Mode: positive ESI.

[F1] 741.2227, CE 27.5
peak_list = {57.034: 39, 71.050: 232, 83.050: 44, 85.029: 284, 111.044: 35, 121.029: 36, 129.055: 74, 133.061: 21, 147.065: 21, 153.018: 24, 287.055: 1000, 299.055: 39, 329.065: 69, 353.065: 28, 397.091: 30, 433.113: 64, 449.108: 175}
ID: Tentatively CC1OC(Oc2c(-c3ccc(O)cc3)oc3cc(OC4OC(CO)C(O)C(O)C4OC4OC(C)C(O)C(O)C4O)cc(O)c3c2=O)C(O)C(O)C1O or a related isomer (C33H40O19, [M+H]+). Likely class: Flavonoids. Confidence 0.53.
Peaks:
  71.050 C4H7O+
  83.050 C5H7O+
  85.029 C4H5O2+
  129.055 C6H9O3+
  287.055 C15H11O6+
  329.065 C17H13O7+
  433.113 C21H21O10+
  449.108 C21H21O11+
Candidates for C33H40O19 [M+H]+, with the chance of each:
  Kaempferol-3-Glucoside-2''-Rhamnoside-7-Rhamnoside, CC1OC(Oc2cc(O)c3c(=O)c(OC4OC(CO)C(O)C(O)C4OC4OC(C)C(O)C(O)C4O)c(-c4ccc(O)cc4)oc3c2)C(O)C(O)C1O 0.16
  CC1OC(Oc2cc(O)c3c(=O)c(OC4OC(C)C(O)C(O)C4OC4OC(CO)C(O)C(O)C4O)c(-c4ccc(O)cc4)oc3c2)C(O)C(O)C1O 0.10
  CC1OC(Oc2c(-c3ccc(O)cc3)oc3cc(OC4OC(CO)C(O)C(O)C4OC4OC(C)C(O)C(O)C4O)cc(O)c3c2=O)C(O)C(O)C1O 0.09
  CC1OC(Oc2cc(O)c3c(=O)c(OC4OC(C)C(OC5OC(CO)C(O)C(O)C5O)C(O)C4O)c(-c4ccc(O)cc4)oc3c2)C(O)C(O)C1O 0.08
  none of these 0.57

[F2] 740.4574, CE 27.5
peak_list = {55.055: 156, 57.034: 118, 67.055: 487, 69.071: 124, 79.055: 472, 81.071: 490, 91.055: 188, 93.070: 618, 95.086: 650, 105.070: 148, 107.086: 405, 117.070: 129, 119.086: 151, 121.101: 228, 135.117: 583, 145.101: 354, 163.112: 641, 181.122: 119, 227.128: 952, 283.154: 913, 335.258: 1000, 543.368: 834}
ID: Best ion formula, uncertain: C39H66NO12+. Confidence 0.64.
Peaks:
  55.055 C4H7+
  57.034 C3H5O+
  67.055 C5H7+
  69.071 C5H9+
  79.055 C6H7+
  81.071 C6H9+
  91.055 C7H7+
  93.070 C7H9+
  95.086 C7H11+
  105.070 C8H9+
  107.086 C8H11+
  117.070 C9H9+
  119.086 C9H11+
  121.101 C9H13+
  135.117 C10H15+
  145.101 C11H13+
  163.112 C11H15O+
  181.122 C11H17O2+
  227.128 C12H19O4+
  283.154 C15H23O5+
  335.258 C21H35O3+
  543.368 C33H51O6+

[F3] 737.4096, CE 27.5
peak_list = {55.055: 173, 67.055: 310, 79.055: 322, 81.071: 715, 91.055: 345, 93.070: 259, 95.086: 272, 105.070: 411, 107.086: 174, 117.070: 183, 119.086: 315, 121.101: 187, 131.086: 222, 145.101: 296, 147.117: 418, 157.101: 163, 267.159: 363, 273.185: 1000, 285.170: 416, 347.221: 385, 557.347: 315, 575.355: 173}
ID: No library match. No confident formula. Neutral losses: C6H12O6 to 557.347. Low-mass fragments fit 157.101 C12H13+, 147.117 C11H15+, 145.101 C11H13+, 131.086 C10H11+, 121.101 C9H13+, 119.086 C9H11+, 117.070 C9H9+, 107.086 C8H11+, 105.070 C8H9+, 95.086 C7H11+, 93.070 C7H9+, 91.055 C7H7+.

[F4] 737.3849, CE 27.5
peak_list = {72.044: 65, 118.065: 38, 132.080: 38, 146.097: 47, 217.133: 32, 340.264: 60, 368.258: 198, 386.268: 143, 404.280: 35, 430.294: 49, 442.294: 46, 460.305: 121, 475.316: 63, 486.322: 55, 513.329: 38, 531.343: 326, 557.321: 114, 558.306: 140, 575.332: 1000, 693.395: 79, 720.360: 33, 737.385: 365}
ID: Best ion formula, uncertain: C37H57N2O13+. Confidence 0.78.
Peaks:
  72.044 C3H6NO+
  146.097 C10H12N+
  340.264 C23H34NO+
  368.258 C24H34NO2+
  386.268 C24H36NO3+
  430.294 C26H40NO4+
  442.294 C27H40NO4+
  460.305 C27H42NO5+
  475.316 C27H43N2O5+
  486.322 C29H44NO5+
  531.343 C30H47N2O6+
  557.321 C31H45N2O7+
  558.306 C31H44NO8+
  575.332 C31H47N2O8+
  693.395 C36H57N2O11+ (loss of CO2)
  737.385 C37H57N2O13+ precursor

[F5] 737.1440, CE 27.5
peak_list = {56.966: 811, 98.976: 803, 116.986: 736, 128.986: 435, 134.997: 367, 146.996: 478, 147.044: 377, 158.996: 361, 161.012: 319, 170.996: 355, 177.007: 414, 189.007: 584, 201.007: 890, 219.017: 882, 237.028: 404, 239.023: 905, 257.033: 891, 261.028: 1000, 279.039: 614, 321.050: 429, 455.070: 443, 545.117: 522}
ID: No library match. No confident formula.

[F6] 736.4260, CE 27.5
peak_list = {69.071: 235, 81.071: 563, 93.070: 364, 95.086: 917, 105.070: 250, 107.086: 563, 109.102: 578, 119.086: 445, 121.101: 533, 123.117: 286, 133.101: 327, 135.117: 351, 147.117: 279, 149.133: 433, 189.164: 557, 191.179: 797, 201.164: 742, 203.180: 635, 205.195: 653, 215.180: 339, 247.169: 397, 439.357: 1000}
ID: Ion C39H62NO12+, likely [M+NH4]+ of C39H58O12; structure open. Confidence 0.74.
Peaks:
  69.071 C5H9+
  81.071 C6H9+
  93.070 C7H9+
  95.086 C7H11+
  105.070 C8H9+
  107.086 C8H11+
  109.102 C8H13+
  119.086 C9H11+
  121.101 C9H13+
  123.117 C9H15+
  133.101 C10H13+
  135.117 C10H15+
  147.117 C11H15+
  149.133 C11H17+
  189.164 C14H21+
  191.179 C14H23+
  201.164 C15H21+
  203.180 C15H23+
  205.195 C15H25+
  215.180 C16H23+
  247.169 C16H23O2+
  439.357 C30H47O2+

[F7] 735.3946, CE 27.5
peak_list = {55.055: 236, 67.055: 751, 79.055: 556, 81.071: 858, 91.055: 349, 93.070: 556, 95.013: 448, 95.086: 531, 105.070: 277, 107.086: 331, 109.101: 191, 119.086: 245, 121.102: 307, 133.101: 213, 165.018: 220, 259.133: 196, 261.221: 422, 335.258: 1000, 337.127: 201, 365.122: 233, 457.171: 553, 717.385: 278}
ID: Best ion formula, uncertain: C39H59O13+. Confidence 0.63.
Peaks:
  55.055 C4H7+
  67.055 C5H7+
  79.055 C6H7+
  81.071 C6H9+
  91.055 C7H7+
  93.070 C7H9+
  95.013 C5H3O2+
  95.086 C7H11+
  105.070 C8H9+
  107.086 C8H11+
  109.101 C8H13+
  119.086 C9H11+
  121.102 C9H13+
  133.101 C10H13+
  165.018 C8H5O4+
  259.133 C16H19O3+
  261.221 C18H29O+
  335.258 C21H35O3+
  457.171 C21H29O11+
  717.385 C39H57O12+ (loss of H2O)

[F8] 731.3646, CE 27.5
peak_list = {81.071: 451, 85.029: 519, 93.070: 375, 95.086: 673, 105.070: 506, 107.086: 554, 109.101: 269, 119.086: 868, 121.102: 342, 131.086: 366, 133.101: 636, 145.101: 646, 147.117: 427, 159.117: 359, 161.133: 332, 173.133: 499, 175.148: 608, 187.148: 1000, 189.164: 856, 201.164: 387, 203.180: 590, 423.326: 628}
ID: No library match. Tentative formulas, best first: C39H55O13+, score 0.37. Low-mass fragments fit 173.133 C13H17+, 161.133 C12H17+, 159.117 C12H15+, 147.117 C11H15+, 145.101 C11H13+, 133.101 C10H13+, 131.086 C10H11+, 121.102 C9H13+, 119.086 C9H11+, 109.101 C8H13+, 107.086 C8H11+, 105.070 C8H9+, 95.086 C7H11+, 93.070 C7H9+, 85.029 C4H5O2+.

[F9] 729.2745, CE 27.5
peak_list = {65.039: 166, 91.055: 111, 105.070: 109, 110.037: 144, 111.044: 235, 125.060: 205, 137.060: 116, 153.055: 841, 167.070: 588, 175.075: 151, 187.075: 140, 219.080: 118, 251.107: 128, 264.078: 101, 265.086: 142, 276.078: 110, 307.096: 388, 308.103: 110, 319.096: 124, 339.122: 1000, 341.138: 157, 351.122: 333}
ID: Best ion formula, uncertain: C37H45O15+. Confidence 0.83.
Peaks:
  65.039 C5H5+
  91.055 C7H7+
  105.070 C8H9+
  110.037 C6H6O2+•
  111.044 C6H7O2+
  125.060 C7H9O2+
  137.060 C8H9O2+
  153.055 C8H9O3+
  167.070 C9H11O3+
  175.075 C11H11O2+
  187.075 C12H11O2+
  219.080 C16H11O+
  251.107 C17H15O2+
  264.078 C17H12O3+•
  265.086 C17H13O3+
  276.078 C18H12O3+•
  307.096 C19H15O4+
  319.096 C20H15O4+
  339.122 C20H19O5+
  341.138 C20H21O5+
  351.122 C21H19O5+

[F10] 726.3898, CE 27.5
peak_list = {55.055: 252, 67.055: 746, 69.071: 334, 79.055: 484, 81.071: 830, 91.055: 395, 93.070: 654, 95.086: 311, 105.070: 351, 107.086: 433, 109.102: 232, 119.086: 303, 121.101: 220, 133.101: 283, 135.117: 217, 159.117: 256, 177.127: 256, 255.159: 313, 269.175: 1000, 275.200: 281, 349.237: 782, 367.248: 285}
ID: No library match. No confident formula. Low-mass fragments fit 159.117 C12H15+, 135.117 C10H15+, 133.101 C10H13+, 121.101 C9H13+, 119.086 C9H11+, 109.102 C8H13+, 107.086 C8H11+, 105.070 C8H9+, 95.086 C7H11+, 93.070 C7H9+, 91.055 C7H7+.

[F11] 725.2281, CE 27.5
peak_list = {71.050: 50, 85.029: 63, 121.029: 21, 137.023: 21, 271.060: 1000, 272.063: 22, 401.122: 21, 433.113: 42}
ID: Likely Ligustroflavone, CC1OC(OCC2OC(Oc3cc(O)c4c(=O)cc(-c5ccc(O)cc5)oc4c3)C(OC3OC(C)C(O)C(O)C3O)C(O)C2O)C(O)C(O)C1O or a close isomer (C33H40O18, [M+H]+). Likely class: Flavonoids. Confidence 0.81.
Peaks:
  71.050 C4H7O+
  85.029 C4H5O2+
  271.060 C15H11O5+
  433.113 C21H21O10+
Candidates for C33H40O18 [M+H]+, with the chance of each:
  Ligustroflavone, CC1OC(OCC2OC(Oc3cc(O)c4c(=O)cc(-c5ccc(O)cc5)oc4c3)C(OC3OC(C)C(O)C(O)C3O)C(O)C2O)C(O)C(O)C1O 0.18
  none of these 0.82

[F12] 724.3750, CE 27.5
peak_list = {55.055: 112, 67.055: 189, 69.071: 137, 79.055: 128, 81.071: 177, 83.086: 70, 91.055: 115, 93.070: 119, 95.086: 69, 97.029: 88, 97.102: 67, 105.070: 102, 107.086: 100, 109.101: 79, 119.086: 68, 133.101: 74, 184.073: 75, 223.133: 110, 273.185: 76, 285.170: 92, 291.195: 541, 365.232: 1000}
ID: Ion C33H58NO16+, likely [M+NH4]+ of C33H54O16; structure open. Confidence 0.77.
Peaks:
  55.055 C4H7+
  67.055 C5H7+
  69.071 C5H9+
  79.055 C6H7+
  81.071 C6H9+
  83.086 C6H11+
  91.055 C7H7+
  93.070 C7H9+
  95.086 C7H11+
  97.029 C5H5O2+
  97.102 C7H13+
  105.070 C8H9+
  107.086 C8H11+
  109.101 C8H13+
  119.086 C9H11+
  133.101 C10H13+
  223.133 C13H19O3+
  273.185 C18H25O2+
  285.170 C15H25O5+
  291.195 C18H27O3+
  365.232 C21H33O5+

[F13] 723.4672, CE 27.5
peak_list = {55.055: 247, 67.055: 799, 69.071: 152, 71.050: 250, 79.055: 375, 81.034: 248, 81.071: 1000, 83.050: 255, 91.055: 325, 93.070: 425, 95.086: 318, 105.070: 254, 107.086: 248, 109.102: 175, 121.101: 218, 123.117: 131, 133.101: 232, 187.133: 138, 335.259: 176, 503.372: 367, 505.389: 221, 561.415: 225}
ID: Best ion formula, uncertain: C40H67O11+. Confidence 0.56.
Peaks:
  55.055 C4H7+
  67.055 C5H7+
  69.071 C5H9+
  71.050 C4H7O+
  79.055 C6H7+
  81.034 C5H5O+
  81.071 C6H9+
  83.050 C5H7O+
  91.055 C7H7+
  93.070 C7H9+
  95.086 C7H11+
  105.070 C8H9+
  107.086 C8H11+
  109.102 C8H13+
  121.101 C9H13+
  123.117 C9H15+
  133.101 C10H13+
  187.133 C10H19O3+
  335.259 C21H35O3+
  503.372 C31H51O5+
  505.389 C31H53O5+
  561.415 C34H57O6+

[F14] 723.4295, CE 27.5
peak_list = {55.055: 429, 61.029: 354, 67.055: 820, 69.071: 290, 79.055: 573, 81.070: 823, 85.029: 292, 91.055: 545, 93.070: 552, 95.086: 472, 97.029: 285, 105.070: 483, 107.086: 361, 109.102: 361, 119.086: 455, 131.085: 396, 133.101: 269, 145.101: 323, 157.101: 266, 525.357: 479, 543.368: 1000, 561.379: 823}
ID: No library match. Tentative formulas, best first: C39H63O12+, score 0.16. Neutral losses: C6H12O6 to 543.368. Low-mass fragments fit 157.101 C12H13+, 145.101 C11H13+, 133.101 C10H13+, 131.085 C10H11+, 119.086 C9H11+, 109.102 C8H13+, 107.086 C8H11+, 105.070 C8H9+, 97.029 C5H5O2+, 93.070 C7H9+, 91.055 C7H7+, 85.029 C4H5O2+, 81.070 C6H9+.

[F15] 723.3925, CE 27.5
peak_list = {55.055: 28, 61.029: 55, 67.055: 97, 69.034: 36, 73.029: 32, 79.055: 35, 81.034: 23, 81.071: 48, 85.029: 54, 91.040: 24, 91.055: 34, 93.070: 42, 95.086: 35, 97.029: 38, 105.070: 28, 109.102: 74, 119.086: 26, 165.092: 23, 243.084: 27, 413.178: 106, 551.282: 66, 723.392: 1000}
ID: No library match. No confident formula. Low-mass fragments fit 165.092 C10H13O2+, 119.086 C9H11+, 109.102 C8H13+, 105.070 C8H9+, 97.029 C5H5O2+, 93.070 C7H9+, 91.055 C7H7+, 91.040 C3H7O3+, 81.034 C5H5O+.

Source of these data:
Organism listed for the study: Sesbania cannabina
Instrument: Q Exactive
Project: Reference metabolome of Sesbania cannabina, several tissues, redundant spectra removed
